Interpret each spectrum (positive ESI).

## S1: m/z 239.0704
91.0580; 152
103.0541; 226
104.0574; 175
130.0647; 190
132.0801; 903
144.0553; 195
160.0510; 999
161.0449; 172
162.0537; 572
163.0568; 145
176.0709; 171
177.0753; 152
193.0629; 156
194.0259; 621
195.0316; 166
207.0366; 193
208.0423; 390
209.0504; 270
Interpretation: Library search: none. No formula scored well. Small ions: 144.0553 C8H6N3+, 130.0647 C9H8N+, 103.0541 C8H7+. Commonly read as 130.0647 (indole methylene), though other structures fit. RT = 0.6 min

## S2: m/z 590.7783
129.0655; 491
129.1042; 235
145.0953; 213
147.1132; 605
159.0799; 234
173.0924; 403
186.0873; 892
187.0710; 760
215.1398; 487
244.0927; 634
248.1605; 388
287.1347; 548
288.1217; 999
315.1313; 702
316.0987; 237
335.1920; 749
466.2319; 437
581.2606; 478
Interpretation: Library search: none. No formula scored well. Small ions: 173.0924 C7H13N2O3+, 147.1132 C6H15N2O2+, 129.0655 C5H9N2O2+. RT = 2.7 min

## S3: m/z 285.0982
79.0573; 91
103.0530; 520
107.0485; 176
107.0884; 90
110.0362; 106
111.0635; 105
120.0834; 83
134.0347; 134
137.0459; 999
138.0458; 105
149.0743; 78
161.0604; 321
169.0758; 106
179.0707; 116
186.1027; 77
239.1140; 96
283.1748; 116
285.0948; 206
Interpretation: Best ion formula, uncertain: C14H13N4O3+. RT = 2.8 min.
Peaks: 285.0948: C14H13N4O3+ precursor | 186.1027: C11H12N3+ (loss of C3HNO3) | 179.0707: C10H11O3+ (loss of C4H2N4) | 169.0758: C11H9N2+ (loss of C3H4N2O3) | 161.0604: C10H9O2+ (loss of C4H4N4O) | 138.0458: C11H6+• | 137.0459: C5H5N4O+ (loss of C9H8O2) | 134.0347: C6H4N3O+ (loss of C8H9NO2) | 110.0362: C6H6O2+• | 107.0485: C7H7O+ (loss of C7H6N4O2)

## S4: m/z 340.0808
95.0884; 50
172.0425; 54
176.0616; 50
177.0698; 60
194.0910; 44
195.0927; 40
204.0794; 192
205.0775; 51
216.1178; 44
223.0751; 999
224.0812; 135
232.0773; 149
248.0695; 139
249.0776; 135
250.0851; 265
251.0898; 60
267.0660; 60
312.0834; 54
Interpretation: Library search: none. Candidate ion formulas, none certain: C10H18N3O8S+ 0.40. RT = 3.4 min

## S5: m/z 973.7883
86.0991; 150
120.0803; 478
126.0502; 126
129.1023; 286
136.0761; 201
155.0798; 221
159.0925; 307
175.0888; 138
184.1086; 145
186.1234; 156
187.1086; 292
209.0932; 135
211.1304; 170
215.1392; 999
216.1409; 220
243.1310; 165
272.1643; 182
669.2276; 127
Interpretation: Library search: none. No formula scored well. Small ions: 136.0761 C8H10NO+, 129.1023 C6H13N2O+, 120.0803 C8H10N+. Commonly read as 136.0761 (tyrosine immonium), 120.0803 (phenylalanine immonium), though other structures fit. RT = 5.9 min

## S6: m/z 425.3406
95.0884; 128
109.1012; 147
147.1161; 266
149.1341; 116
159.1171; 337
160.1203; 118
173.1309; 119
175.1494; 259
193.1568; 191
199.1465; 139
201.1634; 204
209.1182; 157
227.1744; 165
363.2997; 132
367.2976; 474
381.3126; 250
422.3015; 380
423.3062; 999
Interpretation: Best ion formula, uncertain: C29H45O2+. RT = 6.1 min

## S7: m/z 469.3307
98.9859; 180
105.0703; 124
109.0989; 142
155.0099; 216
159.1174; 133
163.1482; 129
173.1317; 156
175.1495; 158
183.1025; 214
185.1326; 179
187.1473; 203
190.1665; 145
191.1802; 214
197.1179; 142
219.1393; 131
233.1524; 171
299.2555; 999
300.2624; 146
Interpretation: Best ion formula, uncertain: C30H45O4+. RT = 6.3 min

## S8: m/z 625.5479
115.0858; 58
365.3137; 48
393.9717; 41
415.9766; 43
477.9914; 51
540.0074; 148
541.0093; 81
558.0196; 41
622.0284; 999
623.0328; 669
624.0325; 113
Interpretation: Ion formula C37H73N2O5+; adduct and structure open. Much of the strong signal is not assigned to this ion. RT = 9.0 min

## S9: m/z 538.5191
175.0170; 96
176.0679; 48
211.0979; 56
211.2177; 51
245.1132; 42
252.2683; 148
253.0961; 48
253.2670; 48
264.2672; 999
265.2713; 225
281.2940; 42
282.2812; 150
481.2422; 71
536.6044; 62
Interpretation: Ion formula C34H68NO3+; adduct and structure open. This scan alone may not settle the call. RT = 10.5 min

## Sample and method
Source: Mus musculus
MS platform: impact
Sample: health: healthy; extract: methanol-water (1:1); material: caecum tissue; method: C18 RP-UHPLC, Bruker Maxis Impact, positive ESI
Data set: SEED Grants - Intestinal FXR agonism protects against colon cancer via secondary metabolites communication
